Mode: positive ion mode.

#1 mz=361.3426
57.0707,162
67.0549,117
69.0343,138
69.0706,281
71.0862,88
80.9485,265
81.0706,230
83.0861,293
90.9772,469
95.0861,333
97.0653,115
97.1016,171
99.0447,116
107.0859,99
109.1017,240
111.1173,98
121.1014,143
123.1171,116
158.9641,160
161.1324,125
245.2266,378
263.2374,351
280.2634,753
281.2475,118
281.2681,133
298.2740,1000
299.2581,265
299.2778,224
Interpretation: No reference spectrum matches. No confident formula. tR 4.6 min.

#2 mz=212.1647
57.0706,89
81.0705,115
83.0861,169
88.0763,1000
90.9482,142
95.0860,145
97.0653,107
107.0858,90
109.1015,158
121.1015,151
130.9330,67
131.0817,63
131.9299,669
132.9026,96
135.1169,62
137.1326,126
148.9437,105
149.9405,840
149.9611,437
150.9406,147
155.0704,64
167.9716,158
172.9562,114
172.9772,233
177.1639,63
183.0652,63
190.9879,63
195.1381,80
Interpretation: Ion formula C12H22NO2+; adduct and structure open. Some main peaks are unassigned, so the spectrum may be mixed. tR 4.5 min.

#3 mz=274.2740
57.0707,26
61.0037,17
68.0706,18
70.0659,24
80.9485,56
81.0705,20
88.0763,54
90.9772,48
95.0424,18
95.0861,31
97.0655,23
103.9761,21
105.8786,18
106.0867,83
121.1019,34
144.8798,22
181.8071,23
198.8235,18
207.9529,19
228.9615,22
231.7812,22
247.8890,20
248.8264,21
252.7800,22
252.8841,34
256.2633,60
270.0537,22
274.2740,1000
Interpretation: Ion formula C16H36NO2+; adduct and structure open. tR 4.5 min.

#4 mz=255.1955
57.0707,151 <C4H9+ (loss of C11H18O3)>
67.0550,170 <C5H7+ (loss of C10H20O3)>
69.0706,426 <C5H9+ (loss of C10H18O3)>
81.0705,260 <C6H9+ (loss of C9H18O3)>
83.0861,448 <C6H11+ (loss of C9H16O3)>
95.0861,688 <C7H11+ (loss of C8H16O3)>
97.1017,178 <C7H13+ (loss of C8H14O3)>
107.0859,458 <C8H11+ (loss of C7H16O3)>
109.1016,844 <C8H13+ (loss of C7H14O3)>
111.0809,203 <C7H11O+ (loss of C8H16O2)>
113.0601,187 <C6H9O2+ (loss of C9H18O)>
119.0859,179 <C9H11+ (loss of C6H16O3)>
121.1014,624 <C9H13+ (loss of C6H14O3)>
123.0808,163 <C8H11O+ (loss of C7H16O2)>
123.1171,152 <C9H15+ (loss of C6H12O3)>
135.1170,401 <C10H15+ (loss of C5H12O3)>
137.0962,420 <C9H13O+ (loss of C6H14O2)>
149.1327,178 <C11H17+ (loss of C4H10O3)>
151.1118,215 <C10H15O+ (loss of C5H12O2)>
161.1323,293 <C12H17+ (loss of C3H10O3)>
177.1641,281 <C13H21+ (loss of C2H6O3)>
179.1432,349 <C12H19O+ (loss of C3H8O2)>
191.1794,803 <C14H23+ (loss of CH2O2 + H2O)>
201.1641,159 <C15H21+ (loss of 3 H2O)>
212.2376,203
219.1742,482 <C15H23O+ (loss of 2 H2O)>
237.1850,1000 <C15H25O2+ (loss of H2O)>
238.1888,171
Interpretation: Likely formula C15H26O3 ([M+H]+, ion C15H27O3+). tR 4.6 min.

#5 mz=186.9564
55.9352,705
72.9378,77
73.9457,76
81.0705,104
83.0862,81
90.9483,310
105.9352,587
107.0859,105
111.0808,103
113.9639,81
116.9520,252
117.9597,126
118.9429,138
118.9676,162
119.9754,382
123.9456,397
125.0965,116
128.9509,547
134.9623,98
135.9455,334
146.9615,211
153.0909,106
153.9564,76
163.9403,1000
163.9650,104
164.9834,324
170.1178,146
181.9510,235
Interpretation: Reads as inorganic or metal-containing ion. tR 4.5 min.

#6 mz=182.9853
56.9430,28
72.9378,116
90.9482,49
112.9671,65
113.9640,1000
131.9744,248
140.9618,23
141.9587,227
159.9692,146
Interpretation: Reads as inorganic or metal-containing ion. tR 4.6 min.

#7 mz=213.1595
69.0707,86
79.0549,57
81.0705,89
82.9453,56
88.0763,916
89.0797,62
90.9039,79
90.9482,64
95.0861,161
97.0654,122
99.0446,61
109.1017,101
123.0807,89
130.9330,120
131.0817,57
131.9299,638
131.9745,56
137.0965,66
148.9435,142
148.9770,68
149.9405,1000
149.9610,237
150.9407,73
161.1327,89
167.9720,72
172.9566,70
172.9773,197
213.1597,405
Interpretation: Likely formula C11H20N2O2 ([M+H]+, ion C11H21N2O2+). Some main peaks are unassigned, so the spectrum may be mixed. tR 4.7 min.

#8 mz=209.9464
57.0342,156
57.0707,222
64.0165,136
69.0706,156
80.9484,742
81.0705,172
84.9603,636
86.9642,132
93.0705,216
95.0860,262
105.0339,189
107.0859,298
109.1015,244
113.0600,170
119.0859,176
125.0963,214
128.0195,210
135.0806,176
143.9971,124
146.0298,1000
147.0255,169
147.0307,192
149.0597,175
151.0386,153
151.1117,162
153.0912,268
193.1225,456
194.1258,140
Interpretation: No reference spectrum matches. No confident formula. tR 4.6 min.

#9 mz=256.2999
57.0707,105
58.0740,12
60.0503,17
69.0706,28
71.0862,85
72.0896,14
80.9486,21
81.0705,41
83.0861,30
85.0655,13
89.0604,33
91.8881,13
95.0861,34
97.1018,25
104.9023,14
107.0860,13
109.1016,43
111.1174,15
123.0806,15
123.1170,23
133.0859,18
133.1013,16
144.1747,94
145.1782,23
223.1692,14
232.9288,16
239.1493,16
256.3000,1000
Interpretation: Ion formula C17H38N+; adduct and structure open. tR 4.6 min.

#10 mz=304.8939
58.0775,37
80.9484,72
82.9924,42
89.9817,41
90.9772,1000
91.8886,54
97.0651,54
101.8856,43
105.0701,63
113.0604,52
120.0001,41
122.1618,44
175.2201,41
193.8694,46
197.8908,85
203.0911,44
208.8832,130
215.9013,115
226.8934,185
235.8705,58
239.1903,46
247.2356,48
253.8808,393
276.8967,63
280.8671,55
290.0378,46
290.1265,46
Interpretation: Reads as inorganic or metal-containing ion. tR 4.6 min.

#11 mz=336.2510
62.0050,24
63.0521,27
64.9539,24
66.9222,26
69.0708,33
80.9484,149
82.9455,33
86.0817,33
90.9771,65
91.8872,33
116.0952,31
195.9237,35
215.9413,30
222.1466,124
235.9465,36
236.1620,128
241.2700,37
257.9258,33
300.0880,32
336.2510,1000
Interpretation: Tentative composition C18H35NNaO3+. A better scan would help confirm this. tR 4.5 min.

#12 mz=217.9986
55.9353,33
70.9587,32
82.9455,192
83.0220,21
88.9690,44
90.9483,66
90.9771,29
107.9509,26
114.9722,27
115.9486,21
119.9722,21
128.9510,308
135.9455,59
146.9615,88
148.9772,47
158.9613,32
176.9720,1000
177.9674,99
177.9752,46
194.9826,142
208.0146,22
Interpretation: Reads as inorganic or metal-containing ion. tR 4.6 min.

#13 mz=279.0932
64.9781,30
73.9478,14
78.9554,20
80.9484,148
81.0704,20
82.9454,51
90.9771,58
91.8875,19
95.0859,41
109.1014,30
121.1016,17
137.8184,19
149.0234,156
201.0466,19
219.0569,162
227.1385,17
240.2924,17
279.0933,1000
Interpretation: Ion formula C18H16OP+; adduct and structure open. A better scan would help confirm this. tR 4.5 min.

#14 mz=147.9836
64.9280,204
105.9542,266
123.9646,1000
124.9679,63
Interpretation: Reads as inorganic or metal-containing ion. tR 4.5 min.

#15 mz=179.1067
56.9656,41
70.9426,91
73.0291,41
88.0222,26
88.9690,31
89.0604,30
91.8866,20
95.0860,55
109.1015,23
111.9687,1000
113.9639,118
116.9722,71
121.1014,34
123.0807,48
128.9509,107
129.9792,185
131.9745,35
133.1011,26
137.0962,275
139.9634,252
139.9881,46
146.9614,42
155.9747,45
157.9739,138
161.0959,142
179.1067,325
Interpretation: Likely formula C11H14O2 ([M+H]+, ion C11H15O2+). Some main peaks are unassigned, so the spectrum may be mixed. tR 4.6 min.

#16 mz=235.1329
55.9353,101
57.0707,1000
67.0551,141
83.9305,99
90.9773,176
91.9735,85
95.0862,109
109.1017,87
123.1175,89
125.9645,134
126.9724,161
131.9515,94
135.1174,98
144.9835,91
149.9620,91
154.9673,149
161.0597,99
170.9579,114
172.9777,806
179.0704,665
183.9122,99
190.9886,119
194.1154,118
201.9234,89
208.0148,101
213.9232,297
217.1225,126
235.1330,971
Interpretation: Likely formula C14H18O3 ([M+H]+, ion C14H19O3+). tR 4.7 min.

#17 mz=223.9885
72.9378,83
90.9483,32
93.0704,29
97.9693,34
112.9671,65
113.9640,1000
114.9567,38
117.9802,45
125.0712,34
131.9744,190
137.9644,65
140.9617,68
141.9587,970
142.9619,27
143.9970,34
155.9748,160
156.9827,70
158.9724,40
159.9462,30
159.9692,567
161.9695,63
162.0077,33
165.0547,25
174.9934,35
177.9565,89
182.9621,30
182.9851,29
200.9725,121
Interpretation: Reads as inorganic or metal-containing ion. tR 4.7 min.

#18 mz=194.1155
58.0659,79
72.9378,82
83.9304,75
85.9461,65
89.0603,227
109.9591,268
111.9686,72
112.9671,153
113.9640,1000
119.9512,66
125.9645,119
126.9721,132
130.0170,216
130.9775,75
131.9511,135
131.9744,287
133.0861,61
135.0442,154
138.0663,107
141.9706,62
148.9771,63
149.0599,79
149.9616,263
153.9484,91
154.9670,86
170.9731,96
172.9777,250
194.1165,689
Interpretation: Reads as inorganic or metal-containing ion. A better scan would help confirm this. tR 4.7 min.

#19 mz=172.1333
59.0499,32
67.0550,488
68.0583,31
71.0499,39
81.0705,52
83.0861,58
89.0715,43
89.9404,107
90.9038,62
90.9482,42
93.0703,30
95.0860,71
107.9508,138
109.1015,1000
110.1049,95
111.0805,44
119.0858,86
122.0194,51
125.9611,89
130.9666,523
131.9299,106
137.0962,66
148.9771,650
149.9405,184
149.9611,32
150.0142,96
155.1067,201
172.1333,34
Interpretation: Likely formula C9H14O2 ([M+NH4]+, ion C9H18NO2+). Some main peaks are unassigned, so the spectrum may be mixed. tR 4.7 min.

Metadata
Acquired on: Q Exactive
Study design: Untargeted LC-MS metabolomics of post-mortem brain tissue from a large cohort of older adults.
Run type: blank
Dataset: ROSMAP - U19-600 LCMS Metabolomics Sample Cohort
Keywords: brain
Accession: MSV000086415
